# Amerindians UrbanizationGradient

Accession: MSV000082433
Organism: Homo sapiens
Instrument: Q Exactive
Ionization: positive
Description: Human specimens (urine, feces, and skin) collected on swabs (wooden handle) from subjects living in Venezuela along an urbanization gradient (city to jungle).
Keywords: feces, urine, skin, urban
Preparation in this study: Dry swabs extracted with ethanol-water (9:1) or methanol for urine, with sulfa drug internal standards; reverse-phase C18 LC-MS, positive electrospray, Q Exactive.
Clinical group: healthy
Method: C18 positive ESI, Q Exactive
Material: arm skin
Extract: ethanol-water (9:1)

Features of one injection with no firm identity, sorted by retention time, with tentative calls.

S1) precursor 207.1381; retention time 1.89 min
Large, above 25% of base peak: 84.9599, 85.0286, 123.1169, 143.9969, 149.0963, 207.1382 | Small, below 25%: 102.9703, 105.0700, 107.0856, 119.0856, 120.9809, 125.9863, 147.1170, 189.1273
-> Losses from the precursor: H2O to 189.1273, C2H4O2 to 147.1170. Assigned ions: 149.0963 C10H13O+, 85.0286 C4H5O2+. The ion is C13H19O2+.

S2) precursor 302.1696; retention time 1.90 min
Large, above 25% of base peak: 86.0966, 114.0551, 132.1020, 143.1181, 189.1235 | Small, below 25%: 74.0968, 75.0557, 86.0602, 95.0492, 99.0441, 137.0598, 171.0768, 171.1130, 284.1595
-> Main product ions: 189.1235 C8H17N2O3+, 143.1181 C7H15N2O+, 132.1020 C6H14NO2+, 114.0551 C5H8NO2+, 86.0966 C5H12N+, 86.0602 C4H8NO+. Likely formula C13H23N3O5 ([M+H]+, ion C13H24N3O5+).

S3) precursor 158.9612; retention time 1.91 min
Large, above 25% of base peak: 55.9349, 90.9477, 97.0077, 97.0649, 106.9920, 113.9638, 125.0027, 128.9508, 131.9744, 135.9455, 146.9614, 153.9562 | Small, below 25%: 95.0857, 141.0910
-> Reads as iron adduct ion (FeC3H5NO3+).

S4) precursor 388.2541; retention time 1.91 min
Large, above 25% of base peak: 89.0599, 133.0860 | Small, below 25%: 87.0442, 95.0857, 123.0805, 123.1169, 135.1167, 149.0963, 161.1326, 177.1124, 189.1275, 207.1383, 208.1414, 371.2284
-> Losses from the precursor: NH3 to 371.2284. Fragment formulas: 371.2284 C16H35O9+, 177.1124 C8H17O4+, 89.0599 C4H9O2+. Likely Octaethylene glycol, OCCOCCOCCOCCOCCOCCOCCOCCO (C16H34O9, [M+NH4]+). Likely class: Organooxygen compounds.
Possible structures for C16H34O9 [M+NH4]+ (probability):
  Octaethylene glycol, OCCOCCOCCOCCOCCOCCOCCOCCO (73%)
  other (27%)

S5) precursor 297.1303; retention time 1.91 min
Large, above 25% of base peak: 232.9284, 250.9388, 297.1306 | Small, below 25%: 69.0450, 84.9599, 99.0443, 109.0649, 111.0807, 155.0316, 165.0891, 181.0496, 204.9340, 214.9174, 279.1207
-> Losses from the precursor: H2O to 279.1207, C5H8O4 to 165.0891. Fragments with one fitting formula: 111.0807 C7H11O+, 109.0649 C7H9O+, 99.0443 C5H7O2+, 69.0450 C3H5N2+. No confident formula. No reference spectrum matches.

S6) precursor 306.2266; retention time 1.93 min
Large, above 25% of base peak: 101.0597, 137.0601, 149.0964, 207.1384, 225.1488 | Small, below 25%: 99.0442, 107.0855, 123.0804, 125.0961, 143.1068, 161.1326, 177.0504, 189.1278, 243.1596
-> Likely formula C15H28O5 ([M+NH4]+, ion C15H32NO5+). A better scan would help confirm this.

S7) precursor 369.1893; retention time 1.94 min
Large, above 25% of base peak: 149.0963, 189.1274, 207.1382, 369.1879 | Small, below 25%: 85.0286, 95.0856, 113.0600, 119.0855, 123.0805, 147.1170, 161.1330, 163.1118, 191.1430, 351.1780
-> Losses from the precursor: H2O to 351.1780, C6H12O6 to 189.1274. Tentative formulas, best first: C19H29O7+ (score 0.74, explains 91%); C17H30NaO7+ (score 0.10, explains 97%). Assuming C19H29O7+: assigned ions: 207.1382 C13H19O2+, 189.1274 C13H17O+, 149.0963 C10H13O+. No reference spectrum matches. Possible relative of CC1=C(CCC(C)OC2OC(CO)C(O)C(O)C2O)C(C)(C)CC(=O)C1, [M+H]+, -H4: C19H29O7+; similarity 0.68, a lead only.

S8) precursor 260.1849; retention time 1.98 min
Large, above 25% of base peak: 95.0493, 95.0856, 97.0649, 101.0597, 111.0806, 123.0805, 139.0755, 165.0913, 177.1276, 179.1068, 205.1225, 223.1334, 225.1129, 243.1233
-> Peaks explained: 179.1068 C11H15O2+, 139.0755 C8H11O2+, 111.0806 C7H11O+, 101.0597 C5H9O2+, 97.0649 C6H9O+, 95.0493 C6H7O+. Likely formula C13H22O4 ([M+NH4]+, ion C13H26NO4+).

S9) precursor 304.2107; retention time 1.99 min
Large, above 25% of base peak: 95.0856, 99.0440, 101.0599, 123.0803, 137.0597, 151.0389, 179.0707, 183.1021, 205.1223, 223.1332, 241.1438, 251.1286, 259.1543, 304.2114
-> Losses from the precursor: C2H7N to 259.1543. Tentatively the lipid CAR 8:0;O (C15H29NO5, [M+H]+). A better scan would help confirm this.

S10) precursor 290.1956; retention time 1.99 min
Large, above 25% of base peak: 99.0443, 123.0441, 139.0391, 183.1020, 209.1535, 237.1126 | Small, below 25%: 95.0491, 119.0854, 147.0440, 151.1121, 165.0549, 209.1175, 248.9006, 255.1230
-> Best ion formula, uncertain: C14H28NO5+. A better scan would help confirm this.

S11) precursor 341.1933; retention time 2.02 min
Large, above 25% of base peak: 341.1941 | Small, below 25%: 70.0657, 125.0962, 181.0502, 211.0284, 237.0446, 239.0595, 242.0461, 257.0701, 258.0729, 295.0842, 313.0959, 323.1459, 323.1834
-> Losses from the precursor: H2O to 323.1834. Best ion formula, uncertain: C16H30NaO6+. A better scan would help confirm this.

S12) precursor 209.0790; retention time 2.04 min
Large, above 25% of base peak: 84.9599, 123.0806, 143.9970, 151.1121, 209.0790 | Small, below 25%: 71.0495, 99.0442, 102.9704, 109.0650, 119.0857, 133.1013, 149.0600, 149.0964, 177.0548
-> Main product ions: 99.0442 C5H7O2+, 71.0495 C4H7O+. Best ion formula, uncertain: C9H14NaO4+.

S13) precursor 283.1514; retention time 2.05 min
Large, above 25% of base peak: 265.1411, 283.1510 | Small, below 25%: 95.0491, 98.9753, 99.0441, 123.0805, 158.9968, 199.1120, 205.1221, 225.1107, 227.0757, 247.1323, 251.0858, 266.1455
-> Losses from the precursor: H2O to 265.1411. Best ion formula, uncertain: C13H24NaO5+. A better scan would help confirm this.

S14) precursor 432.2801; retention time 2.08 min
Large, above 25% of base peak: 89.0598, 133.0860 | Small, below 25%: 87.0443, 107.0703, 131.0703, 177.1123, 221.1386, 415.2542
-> Losses from the precursor: NH3 to 415.2542. Assigned ions: 415.2542 C18H39O10+, 177.1123 C8H17O4+, 89.0598 C4H9O2+, 87.0443 C4H7O2+. Likely Nonaethylene glycol, OCCOCCOCCOCCOCCOCCOCCOCCOCCO (C18H38O10, [M+NH4]+). Likely class: Organooxygen compounds.
Possible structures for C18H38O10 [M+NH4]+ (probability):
  Nonaethylene glycol, OCCOCCOCCOCCOCCOCCOCCOCCOCCO (88%)
  other (12%)

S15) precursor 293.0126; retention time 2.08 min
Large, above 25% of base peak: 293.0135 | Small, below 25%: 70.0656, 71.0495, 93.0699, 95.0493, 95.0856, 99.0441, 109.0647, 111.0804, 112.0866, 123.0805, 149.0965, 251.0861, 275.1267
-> The ion is C9H10N4NaO2S2+. This ion alone may not settle the call.
